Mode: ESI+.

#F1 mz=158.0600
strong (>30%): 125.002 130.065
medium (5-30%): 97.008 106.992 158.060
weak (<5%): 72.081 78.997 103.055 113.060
[M+H-H2O]+ of C10H9NO2, probably Indole-3-acetic acid, O=C(O)Cc1c[nH]c2ccccc12. Likely class: Indoles and derivatives. (p = 0.80). Elutes at 111 s.
Chance of each structure for C10H9NO2 [M+H-H2O]+: 80% Indole-3-acetic acid, O=C(O)Cc1c[nH]c2ccccc12 | 20% other
Annotated peaks: 130.065: C9H8N+ indolylmethyl (quinolinium) | 158.060: C10H8NO+ (precursor)

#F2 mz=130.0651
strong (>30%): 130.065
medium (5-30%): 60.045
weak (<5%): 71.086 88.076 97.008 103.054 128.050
Composition C9H8N+; not identified further. May be an in-source fragment. Elutes at 111 s.

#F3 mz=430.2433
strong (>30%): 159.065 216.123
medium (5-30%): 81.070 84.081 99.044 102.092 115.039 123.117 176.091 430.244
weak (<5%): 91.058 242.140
Tentatively COC(=O)CCC(=O)OCCN1C(C)(C)CC(OC(=O)CCC(=O)OC)CC1(C)C (C21H35NO8, [M+H]+). Likely class: Carboxylic acids and derivatives. (p = 0.61). Elutes at 115 s.
Chance of each structure for C21H35NO8 [M+H]+: 61% COC(=O)CCC(=O)OCCN1C(C)(C)CC(OC(=O)CCC(=O)OC)CC1(C)C | 39% other
Annotated peaks: 81.070: C6H9+ | 84.081: C5H10N+ | 99.044: C5H7O2+ | 102.092: C5H12NO+ | 115.039: C5H7O3+ | 123.117: C9H15+ | 159.065: C7H11O4+ | 176.091: C7H14NO4+ | 216.123: C10H18NO4+ | 430.244: C21H36NO8+ (precursor)

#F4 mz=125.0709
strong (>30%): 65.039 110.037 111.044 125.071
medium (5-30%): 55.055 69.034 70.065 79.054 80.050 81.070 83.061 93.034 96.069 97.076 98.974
Composition C6H9N2O+; not identified further. Elutes at 116 s.

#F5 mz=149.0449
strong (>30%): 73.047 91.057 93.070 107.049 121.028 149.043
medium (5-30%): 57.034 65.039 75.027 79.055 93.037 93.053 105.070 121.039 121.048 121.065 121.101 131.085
Low-mass fragments fit 79.055 C6H7+, 57.034 C3H5O+. Elutes at 118 s.

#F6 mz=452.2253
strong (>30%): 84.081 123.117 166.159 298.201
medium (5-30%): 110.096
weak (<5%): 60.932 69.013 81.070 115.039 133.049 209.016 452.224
Tentatively COC(=O)CCC(=O)OCCN1C(C)(C)CC(OC(=O)CCC(=O)OC)CC1(C)C (C21H35NO8, [M+Na]+). (p = 0.52). Elutes at 118 s.
Chance of each structure for C21H35NO8 [M+Na]+: 52% COC(=O)CCC(=O)OCCN1C(C)(C)CC(OC(=O)CCC(=O)OC)CC1(C)C | 48% other
Annotated peaks: 84.081: C5H10N+ | 110.096: C7H12N+ | 115.039: C5H7O3+ | 123.117: C9H15+ | 166.159: C11H20N+ | 298.201: C16H28NO4+ | 452.224: C21H35NNaO8+ (precursor)

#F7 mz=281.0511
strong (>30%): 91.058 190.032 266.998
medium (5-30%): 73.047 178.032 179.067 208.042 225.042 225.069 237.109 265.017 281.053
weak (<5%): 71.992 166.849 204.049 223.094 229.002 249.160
Reads as siloxane background ion. This scan alone may not settle the call. (p = 0.93). Elutes at 118 s.

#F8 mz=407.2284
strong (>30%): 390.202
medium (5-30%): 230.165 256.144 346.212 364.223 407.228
Tentative composition C20H31N4O5+. (p = 0.66). Elutes at 124 s.
Annotated peaks: 230.165: C14H20N3+ | 256.144: C15H18N3O+ | 364.223: C19H30N3O4+ | 390.202: C20H28N3O5+ | 407.228: C20H31N4O5+ (precursor)

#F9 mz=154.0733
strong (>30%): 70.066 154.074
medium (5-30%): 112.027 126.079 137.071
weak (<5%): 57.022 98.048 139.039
Mass differences fit C3H6 to 112.027. Low-mass fragments fit 137.071 C7H9N2O+. Elutes at 125 s.

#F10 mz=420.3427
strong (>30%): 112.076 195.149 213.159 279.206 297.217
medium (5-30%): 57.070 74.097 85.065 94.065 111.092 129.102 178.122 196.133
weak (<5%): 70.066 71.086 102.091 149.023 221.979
Low-mass fragments fit 129.102 C6H13N2O+, 112.076 C6H10NO+, 111.092 C6H11N2+, 94.065 C6H8N+, 85.065 C5H9O+. Ranked ion formulas (unconfirmed): C21H46N3O5+ (score 0.34, explains 70%). Elutes at 135 s.

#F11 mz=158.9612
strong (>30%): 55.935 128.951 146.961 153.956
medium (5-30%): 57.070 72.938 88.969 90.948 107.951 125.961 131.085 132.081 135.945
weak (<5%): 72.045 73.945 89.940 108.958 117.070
Reads as inorganic or metal-containing ion. (p = 0.80). Elutes at 140 s.

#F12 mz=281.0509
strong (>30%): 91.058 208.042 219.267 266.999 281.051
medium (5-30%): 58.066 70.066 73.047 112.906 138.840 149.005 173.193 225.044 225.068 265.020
Reads as siloxane background ion. This scan alone may not settle the call. (p = 0.93). Elutes at 142 s.

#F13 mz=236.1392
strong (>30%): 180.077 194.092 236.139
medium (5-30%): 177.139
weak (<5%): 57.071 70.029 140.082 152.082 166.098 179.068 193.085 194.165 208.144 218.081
Tentative composition C12H18N3O2+. (p = 0.77). Elutes at 145 s.
Annotated peaks: 152.082: C7H10N3O+ | 177.139: C11H17N2+ | 180.077: C8H10N3O2+ | 194.092: C9H12N3O2+ | 236.139: C12H18N3O2+ (precursor)

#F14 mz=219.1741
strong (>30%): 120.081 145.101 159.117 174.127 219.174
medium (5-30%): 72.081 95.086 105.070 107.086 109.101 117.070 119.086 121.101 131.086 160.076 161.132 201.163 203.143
Mass differences fit H2O to 201.163. Low-mass fragments fit 174.127 C12H16N+, 159.117 C12H15+, 145.101 C11H13+, 131.086 C10H11+, 121.101 C9H13+, 119.086 C9H11+, 117.070 C9H9+, 109.101 C8H13+, 107.086 C8H11+, 105.070 C8H9+, 95.086 C7H11+. Elutes at 153 s.

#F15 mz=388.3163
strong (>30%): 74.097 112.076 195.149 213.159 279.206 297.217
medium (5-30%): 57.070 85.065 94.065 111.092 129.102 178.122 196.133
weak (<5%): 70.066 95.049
Low-mass fragments fit 129.102 C6H13N2O+, 112.076 C6H10NO+, 111.092 C6H11N2+, 94.065 C6H8N+, 85.065 C5H9O+, 74.097 C4H12N+. Elutes at 154 s.

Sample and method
Organism or sample type: Streptomyces sp.
Acquired on: Q Exactive HF
Study design: Non-targeted metabolomics of extracts from Streptomyces isolates, intended for natural product discovery in a teaching class. Extracts of several isolates are compared with a media blank and a QC mix.
Title: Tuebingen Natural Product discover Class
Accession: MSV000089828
